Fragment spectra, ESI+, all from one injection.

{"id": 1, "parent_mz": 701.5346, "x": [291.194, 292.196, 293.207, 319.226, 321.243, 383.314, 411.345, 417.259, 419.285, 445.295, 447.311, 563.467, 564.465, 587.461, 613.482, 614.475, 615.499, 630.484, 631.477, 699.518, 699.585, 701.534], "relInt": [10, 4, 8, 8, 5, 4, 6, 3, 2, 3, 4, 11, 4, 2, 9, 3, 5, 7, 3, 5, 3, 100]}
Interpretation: Tentative composition C41H74NaO7+. It comes off at 713 s.
Assigned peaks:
- 293.207 C16H30NaO3+
- 321.243 C20H33O3+
- 417.259 C23H38NaO5+
- 445.295 C25H42NaO5+
- 447.311 C27H43O5+
- 587.461 C35H64NaO5+
- 701.534 C41H74NaO7+ (precursor)

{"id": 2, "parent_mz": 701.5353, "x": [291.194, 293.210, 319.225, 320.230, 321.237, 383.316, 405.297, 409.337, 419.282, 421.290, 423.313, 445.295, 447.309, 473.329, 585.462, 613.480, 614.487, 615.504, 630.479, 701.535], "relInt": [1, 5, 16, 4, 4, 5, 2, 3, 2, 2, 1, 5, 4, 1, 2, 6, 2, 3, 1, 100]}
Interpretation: Tentative composition C41H74NaO7+. It comes off at 704 s.
Assigned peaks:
- 383.316 C23H43O4+
- 421.290 C23H42NaO5+
- 445.295 C25H42NaO5+
- 701.535 C41H74NaO7+ (precursor)

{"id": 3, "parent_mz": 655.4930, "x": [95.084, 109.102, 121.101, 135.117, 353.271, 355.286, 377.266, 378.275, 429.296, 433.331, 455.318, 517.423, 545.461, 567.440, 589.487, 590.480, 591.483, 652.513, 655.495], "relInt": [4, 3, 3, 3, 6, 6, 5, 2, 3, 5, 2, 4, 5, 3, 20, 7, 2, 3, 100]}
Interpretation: Tentative composition C39H68NaO6+. A better scan would help confirm this. It comes off at 712 s.

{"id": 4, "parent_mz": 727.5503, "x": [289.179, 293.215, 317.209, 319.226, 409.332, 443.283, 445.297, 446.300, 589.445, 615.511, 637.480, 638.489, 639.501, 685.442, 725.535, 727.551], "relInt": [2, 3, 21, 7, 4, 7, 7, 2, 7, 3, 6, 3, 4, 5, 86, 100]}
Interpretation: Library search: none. Candidate ion formulas, none certain: C45H75O7+ (84% of fragment height). If right, neutral C45H74O7, [M+H]+. If C45H75O7+: peaks explained: 639.501 C41H67O5+, 637.480 C41H65O5+, 589.445 C36H61O6+, 445.297 C27H41O5+, 409.332 C25H45O4+, 319.226 C20H31O3+, 317.209 C20H29O3+. It comes off at 693 s.

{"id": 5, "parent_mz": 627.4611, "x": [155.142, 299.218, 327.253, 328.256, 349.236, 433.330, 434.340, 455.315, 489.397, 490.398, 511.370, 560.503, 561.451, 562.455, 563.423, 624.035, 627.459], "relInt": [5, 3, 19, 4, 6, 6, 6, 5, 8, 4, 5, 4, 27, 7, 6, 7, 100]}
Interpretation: Ion C37H64NaO6+, likely [M+Na]+ of C37H64O6; structure open. A better scan would help confirm this. It comes off at 681 s.
Assigned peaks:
- 155.142 C10H19O+
- 299.218 C15H32NaO4+
- 327.253 C19H35O4+
- 434.340 C27H46O4+•
- 455.315 C27H44NaO4+
- 563.423 C32H60NaO6+
- 627.459 C37H64NaO6+ (precursor)

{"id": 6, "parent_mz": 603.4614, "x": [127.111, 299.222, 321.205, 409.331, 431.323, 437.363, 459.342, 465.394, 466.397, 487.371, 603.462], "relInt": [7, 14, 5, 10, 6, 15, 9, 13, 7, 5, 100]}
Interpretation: Tentative composition C35H64NaO6+. It comes off at 700 s.
Assigned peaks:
- 127.111 C8H15O+
- 299.222 C17H31O4+
- 409.331 C25H45O4+
- 437.363 C27H49O4+
- 459.342 C27H48NaO4+
- 465.394 C29H53O4+
- 487.371 C29H52NaO4+
- 603.462 C35H64NaO6+ (precursor)

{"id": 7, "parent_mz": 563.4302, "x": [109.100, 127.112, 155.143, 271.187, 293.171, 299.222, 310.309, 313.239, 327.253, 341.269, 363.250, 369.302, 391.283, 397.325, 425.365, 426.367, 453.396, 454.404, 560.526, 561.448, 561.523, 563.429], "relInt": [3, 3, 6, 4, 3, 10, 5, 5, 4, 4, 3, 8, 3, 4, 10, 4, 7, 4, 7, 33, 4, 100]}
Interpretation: Composition C32H60NaO6+; not identified further. A better scan would help confirm this. It comes off at 683 s.

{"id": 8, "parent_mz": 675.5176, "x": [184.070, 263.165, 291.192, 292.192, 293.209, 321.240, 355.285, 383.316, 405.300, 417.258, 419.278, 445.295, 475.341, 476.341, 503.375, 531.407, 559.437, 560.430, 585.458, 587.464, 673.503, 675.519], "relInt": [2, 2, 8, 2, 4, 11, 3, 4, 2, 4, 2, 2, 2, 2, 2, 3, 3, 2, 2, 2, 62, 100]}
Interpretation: Tentative composition C39H72NaO7+. A better scan would help confirm this. It comes off at 686 s.

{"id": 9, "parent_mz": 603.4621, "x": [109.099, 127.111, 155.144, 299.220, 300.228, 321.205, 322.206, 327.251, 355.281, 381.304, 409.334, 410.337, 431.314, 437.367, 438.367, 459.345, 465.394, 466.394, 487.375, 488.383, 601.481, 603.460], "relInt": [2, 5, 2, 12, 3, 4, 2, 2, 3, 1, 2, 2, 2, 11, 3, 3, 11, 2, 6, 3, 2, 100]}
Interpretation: Tentative composition C35H64NaO6+. It comes off at 701 s.
Assigned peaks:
- 127.111 C8H15O+
- 155.144 C10H19O+
- 431.314 C25H44NaO4+
- 459.345 C27H48NaO4+
- 465.394 C29H53O4+
- 487.375 C29H52NaO4+
- 603.460 C35H64NaO6+ (precursor)

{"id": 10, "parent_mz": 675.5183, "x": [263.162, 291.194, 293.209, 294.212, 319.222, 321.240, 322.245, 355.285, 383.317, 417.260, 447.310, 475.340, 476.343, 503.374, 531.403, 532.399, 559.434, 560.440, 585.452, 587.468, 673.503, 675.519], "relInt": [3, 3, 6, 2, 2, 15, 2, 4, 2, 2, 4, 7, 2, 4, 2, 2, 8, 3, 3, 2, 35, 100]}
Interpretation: Tentative composition C39H72NaO7+. A better scan would help confirm this. It comes off at 687 s.
Assigned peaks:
- 319.222 C18H32NaO3+
- 355.285 C21H39O4+
- 383.317 C23H43O4+
- 417.260 C23H38NaO5+
- 447.310 C25H44NaO5+
- 475.340 C27H48NaO5+
- 531.403 C31H56NaO5+
- 559.434 C33H60NaO5+
- 587.468 C37H63O5+
- 675.519 C39H72NaO7+ (precursor)

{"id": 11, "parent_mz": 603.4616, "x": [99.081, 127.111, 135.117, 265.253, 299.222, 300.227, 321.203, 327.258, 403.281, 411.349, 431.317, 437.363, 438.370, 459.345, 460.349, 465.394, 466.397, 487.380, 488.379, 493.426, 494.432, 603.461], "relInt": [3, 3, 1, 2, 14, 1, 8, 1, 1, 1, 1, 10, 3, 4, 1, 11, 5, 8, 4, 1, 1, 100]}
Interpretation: Tentative composition C35H64NaO6+. It comes off at 702 s.
Assigned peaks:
- 99.081 C6H11O+
- 127.111 C8H15O+
- 135.117 C10H15+
- 265.253 C18H33O+
- 299.222 C17H31O4+
- 403.281 C23H40NaO4+
- 411.349 C25H47O4+
- 437.363 C27H49O4+
- 459.345 C27H48NaO4+
- 465.394 C29H53O4+
- 493.426 C31H57O4+
- 603.461 C35H64NaO6+ (precursor)

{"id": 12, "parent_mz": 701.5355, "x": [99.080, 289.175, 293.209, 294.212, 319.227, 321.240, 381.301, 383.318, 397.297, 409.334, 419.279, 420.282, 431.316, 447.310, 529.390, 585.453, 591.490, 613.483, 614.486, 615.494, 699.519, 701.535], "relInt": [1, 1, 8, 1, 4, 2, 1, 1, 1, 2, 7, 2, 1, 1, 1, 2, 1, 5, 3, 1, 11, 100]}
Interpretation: Tentative composition C41H74NaO7+. It comes off at 694 s.
Assigned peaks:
- 99.080 C6H11O+
- 289.175 C16H26NaO3+
- 319.227 C20H31O3+
- 381.301 C23H41O4+
- 397.297 C23H41O5+
- 431.316 C27H43O4+
- 591.490 C35H68NaO5+
- 701.535 C41H74NaO7+ (precursor)

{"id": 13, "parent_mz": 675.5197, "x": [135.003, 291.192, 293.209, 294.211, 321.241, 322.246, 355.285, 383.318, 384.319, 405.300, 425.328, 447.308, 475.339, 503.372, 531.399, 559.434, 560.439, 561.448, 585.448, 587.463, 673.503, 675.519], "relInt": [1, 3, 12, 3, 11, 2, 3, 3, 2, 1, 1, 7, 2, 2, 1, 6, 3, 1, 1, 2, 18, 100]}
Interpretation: Composition C39H72NaO7+; not identified further. It comes off at 689 s.
Assigned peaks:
- 291.192 C16H28NaO3+
- 355.285 C21H39O4+
- 405.300 C25H41O4+
- 425.328 C25H45O5+
- 447.308 C25H44NaO5+
- 475.339 C27H48NaO5+
- 503.372 C29H52NaO5+
- 531.399 C31H56NaO5+
- 559.434 C33H60NaO5+
- 675.519 C39H72NaO7+ (precursor)

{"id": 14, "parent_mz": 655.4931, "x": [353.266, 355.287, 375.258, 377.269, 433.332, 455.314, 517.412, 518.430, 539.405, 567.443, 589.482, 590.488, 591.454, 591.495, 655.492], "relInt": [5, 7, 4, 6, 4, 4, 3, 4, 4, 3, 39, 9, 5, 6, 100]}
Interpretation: Ion C39H68NaO6+, likely [M+Na]+ of C39H68O6; structure open. A better scan would help confirm this. It comes off at 711 s.
Assigned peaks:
- 377.269 C23H37O4+
- 433.332 C27H45O4+
- 455.314 C27H44NaO4+
- 539.405 C33H56NaO4+
- 567.443 C37H59O4+
- 591.454 C34H64NaO6+
- 655.492 C39H68NaO6+ (precursor)

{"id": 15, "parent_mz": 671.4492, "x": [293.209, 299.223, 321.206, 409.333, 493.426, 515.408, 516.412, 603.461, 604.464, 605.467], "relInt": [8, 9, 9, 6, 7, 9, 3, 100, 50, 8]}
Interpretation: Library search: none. Candidate ion formulas, none certain: C38H64NaO8+ (93% of fragment height). It comes off at 706 s.

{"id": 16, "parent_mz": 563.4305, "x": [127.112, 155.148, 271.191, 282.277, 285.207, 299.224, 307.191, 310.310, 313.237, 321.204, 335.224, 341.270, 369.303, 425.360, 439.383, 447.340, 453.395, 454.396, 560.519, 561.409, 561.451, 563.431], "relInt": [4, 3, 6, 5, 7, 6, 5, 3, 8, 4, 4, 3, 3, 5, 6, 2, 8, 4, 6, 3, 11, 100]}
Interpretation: Composition C32H60NaO6+; not identified further. A better scan would help confirm this. It comes off at 686 s.

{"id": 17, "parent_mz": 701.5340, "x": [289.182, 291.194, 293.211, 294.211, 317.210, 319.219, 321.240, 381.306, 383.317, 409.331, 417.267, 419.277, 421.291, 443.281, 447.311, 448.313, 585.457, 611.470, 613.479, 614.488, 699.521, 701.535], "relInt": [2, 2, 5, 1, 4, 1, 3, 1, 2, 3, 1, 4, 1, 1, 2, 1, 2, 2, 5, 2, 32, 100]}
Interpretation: Tentative composition C41H74NaO7+. A better scan would help confirm this. It comes off at 692 s.

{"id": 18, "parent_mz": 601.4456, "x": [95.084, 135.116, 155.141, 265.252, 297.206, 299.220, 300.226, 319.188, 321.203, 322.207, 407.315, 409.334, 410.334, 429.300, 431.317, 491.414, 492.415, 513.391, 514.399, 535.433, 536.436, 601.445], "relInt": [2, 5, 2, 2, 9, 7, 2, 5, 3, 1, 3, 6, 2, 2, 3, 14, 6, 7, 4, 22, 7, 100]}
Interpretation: Tentative composition C35H62NaO6+. It comes off at 681 s.
Assigned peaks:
- 135.116 C10H15+
- 265.252 C18H33O+
- 297.206 C17H29O4+
- 431.317 C27H43O4+
- 601.445 C35H62NaO6+ (precursor)

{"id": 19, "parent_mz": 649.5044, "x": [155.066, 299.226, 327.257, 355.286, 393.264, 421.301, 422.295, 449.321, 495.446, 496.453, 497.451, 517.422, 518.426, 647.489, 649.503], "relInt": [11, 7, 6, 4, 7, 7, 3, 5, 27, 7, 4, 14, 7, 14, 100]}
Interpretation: Tentative composition C37H70NaO7+. A better scan would help confirm this. It comes off at 712 s.

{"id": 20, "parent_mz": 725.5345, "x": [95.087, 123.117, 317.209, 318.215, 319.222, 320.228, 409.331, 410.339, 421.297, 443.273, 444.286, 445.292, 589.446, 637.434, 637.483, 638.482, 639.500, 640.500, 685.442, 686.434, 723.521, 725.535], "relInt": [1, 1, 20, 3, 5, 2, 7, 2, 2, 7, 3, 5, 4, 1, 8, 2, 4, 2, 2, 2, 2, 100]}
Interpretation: Ion C43H74NaO7+, likely [M+Na]+ of C43H74O7; structure open. It comes off at 689 s.
Assigned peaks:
- 123.117 C9H15+
- 319.222 C18H32NaO3+
- 409.331 C25H45O4+
- 443.273 C25H40NaO5+
- 638.482 C39H67NaO5+•
- 639.500 C41H67O5+
- 725.535 C43H74NaO7+ (precursor)

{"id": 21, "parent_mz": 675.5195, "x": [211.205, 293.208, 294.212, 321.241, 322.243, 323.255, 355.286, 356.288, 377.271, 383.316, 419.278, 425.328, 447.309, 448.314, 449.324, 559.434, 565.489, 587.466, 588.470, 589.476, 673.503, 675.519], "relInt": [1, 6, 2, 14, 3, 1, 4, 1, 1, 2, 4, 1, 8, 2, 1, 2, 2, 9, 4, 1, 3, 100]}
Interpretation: Tentative composition C39H72NaO7+. It comes off at 692 s.
Assigned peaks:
- 211.205 C14H27O+
- 293.208 C16H30NaO3+
- 355.286 C21H39O4+
- 383.316 C23H43O4+
- 419.278 C23H40NaO5+
- 425.328 C25H45O5+
- 447.309 C25H44NaO5+
- 559.434 C33H60NaO5+
- 675.519 C39H72NaO7+ (precursor)

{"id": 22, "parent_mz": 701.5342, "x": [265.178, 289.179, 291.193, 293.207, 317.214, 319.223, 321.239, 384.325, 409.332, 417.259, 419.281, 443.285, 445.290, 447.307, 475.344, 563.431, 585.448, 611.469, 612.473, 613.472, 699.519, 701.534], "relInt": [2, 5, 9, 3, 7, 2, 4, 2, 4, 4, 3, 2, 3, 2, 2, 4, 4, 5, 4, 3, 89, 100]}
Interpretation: Tentative composition C41H74NaO7+. A better scan would help confirm this. It comes off at 691 s.

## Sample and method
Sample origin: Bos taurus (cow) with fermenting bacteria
Acquired on: maXis
This injection: material: organic milk; extract: ethanol-water (9:1); method: C18 reverse phase, positive ESI, maXis Impact; brand: Horizon
Study: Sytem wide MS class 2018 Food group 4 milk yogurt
Keywords: yogurt, milk, food, GFOP
MassIVE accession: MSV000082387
